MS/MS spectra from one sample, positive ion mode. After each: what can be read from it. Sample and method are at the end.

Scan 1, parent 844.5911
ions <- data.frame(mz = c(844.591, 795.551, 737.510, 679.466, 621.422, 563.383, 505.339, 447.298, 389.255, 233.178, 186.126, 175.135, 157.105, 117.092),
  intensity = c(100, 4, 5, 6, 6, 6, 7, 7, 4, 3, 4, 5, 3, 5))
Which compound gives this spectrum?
No formula scored well. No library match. Eluted at 10.0 min.

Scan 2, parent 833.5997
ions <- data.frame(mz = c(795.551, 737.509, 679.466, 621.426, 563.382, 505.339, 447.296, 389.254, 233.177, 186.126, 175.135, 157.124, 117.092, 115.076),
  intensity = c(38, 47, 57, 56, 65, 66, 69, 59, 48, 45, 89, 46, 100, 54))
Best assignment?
No formula scored well. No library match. Eluted at 10.0 min.

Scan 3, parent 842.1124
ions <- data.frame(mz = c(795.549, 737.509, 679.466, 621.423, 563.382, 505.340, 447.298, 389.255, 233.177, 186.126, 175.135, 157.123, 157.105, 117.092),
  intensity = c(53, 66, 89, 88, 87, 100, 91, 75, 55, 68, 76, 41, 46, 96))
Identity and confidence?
Small ions: 117.092 C6H13O2+. No formula scored well. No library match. Eluted at 10.1 min.

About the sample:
Species: Homo sapiens
Mass spectrometer: maXis
Preparation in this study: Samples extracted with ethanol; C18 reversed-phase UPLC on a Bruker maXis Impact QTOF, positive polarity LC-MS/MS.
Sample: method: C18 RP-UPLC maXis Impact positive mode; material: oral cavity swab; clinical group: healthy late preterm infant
